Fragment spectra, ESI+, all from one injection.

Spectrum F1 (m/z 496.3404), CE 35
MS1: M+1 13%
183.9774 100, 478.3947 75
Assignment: Tentative composition C24H51NO7P+. (p = 0.77). Retention 86.0 min.

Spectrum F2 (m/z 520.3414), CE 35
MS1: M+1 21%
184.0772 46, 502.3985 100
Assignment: Tentative composition C26H51NO7P+. A better scan would help confirm this. Much of the strong signal is not assigned to this ion. Retention 84.2 min.

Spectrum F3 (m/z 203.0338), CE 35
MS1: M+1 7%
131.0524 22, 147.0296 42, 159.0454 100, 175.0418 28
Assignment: Reads as inorganic or metal-containing ion. A better scan would help confirm this. (p = 0.78). Retention 87.0 min.

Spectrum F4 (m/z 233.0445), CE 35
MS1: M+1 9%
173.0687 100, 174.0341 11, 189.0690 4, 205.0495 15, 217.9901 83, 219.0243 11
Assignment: Reads as inorganic or metal-containing ion. A better scan would help confirm this. (p = 0.78). Retention 85.8 min.

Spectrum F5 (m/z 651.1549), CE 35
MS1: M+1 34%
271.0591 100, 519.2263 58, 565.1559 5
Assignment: Tentative composition C29H31O17+. This spectrum alone may not be enough to confirm it. (p = 0.84). Retention 87.0 min.

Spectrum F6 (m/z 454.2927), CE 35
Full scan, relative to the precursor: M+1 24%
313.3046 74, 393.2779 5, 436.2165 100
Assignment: Tentative composition C21H45NO7P+. Much of the strong signal is not assigned to this ion. Retention 83.5 min.

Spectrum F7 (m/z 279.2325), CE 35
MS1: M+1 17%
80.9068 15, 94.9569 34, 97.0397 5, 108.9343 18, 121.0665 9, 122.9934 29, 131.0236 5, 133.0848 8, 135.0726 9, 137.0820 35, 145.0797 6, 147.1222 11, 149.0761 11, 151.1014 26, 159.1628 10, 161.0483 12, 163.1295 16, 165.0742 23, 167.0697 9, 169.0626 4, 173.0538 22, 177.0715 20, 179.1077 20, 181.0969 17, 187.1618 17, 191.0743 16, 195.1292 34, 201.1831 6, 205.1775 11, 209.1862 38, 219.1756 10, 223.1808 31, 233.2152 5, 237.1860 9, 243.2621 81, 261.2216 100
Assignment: Tentative composition C18H31O2+. A better scan would help confirm this. Much of the strong signal is not assigned to this ion. Retention 87.8 min.

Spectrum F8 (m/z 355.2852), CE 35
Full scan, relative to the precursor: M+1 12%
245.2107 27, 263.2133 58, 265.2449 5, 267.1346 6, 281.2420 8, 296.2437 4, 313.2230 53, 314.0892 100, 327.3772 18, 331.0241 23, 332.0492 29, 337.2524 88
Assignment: Tentative composition C21H39O4+. A better scan would help confirm this. Much of the strong signal is not assigned to this ion. Retention 85.5 min.

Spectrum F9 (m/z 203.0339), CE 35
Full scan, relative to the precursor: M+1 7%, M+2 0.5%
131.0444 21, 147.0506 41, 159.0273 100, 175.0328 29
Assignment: Reads as inorganic or metal-containing ion. A better scan would help confirm this. (p = 0.78). Retention 86.7 min.

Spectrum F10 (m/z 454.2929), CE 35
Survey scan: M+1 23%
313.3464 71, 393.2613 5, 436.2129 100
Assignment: Tentative composition C21H45NO7P+. A better scan would help confirm this. Much of the strong signal is not assigned to this ion. Retention 83.5 min.

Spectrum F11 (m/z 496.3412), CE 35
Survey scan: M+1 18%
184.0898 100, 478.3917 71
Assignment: Tentative composition C24H51NO7P+. A better scan would help confirm this. Retention 86.4 min.

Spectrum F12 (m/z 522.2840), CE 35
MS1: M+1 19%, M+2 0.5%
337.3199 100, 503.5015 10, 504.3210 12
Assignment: Tentative composition C24H45NO9P+. A better scan would help confirm this. Retention 84.1 min.

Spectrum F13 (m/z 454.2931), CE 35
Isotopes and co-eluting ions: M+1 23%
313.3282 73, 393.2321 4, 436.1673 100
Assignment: Tentative composition C21H45NO7P+. A better scan would help confirm this. Much of the strong signal is not assigned to this ion. Retention 83.6 min.

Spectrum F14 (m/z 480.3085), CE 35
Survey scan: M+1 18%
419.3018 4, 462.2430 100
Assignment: Tentative composition C23H47NO7P+. Much of the strong signal is not assigned to this ion. Retention 85.9 min.

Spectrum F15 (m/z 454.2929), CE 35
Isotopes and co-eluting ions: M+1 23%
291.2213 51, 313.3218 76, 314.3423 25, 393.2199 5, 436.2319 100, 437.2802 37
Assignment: Tentative composition C21H45NO7P+. Much of the strong signal is not assigned to this ion. Retention 83.5 min.

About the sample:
Listed for the study as a whole: Petroselinum crispum, blank sample
Instrument: LTQ-FT (Thermo Fisher Scientific)
Run details: cultivar: Paramount; organism: Petroselinum crispum; tissue: shoot
Title: LC-MS analysis of parsley
Accession: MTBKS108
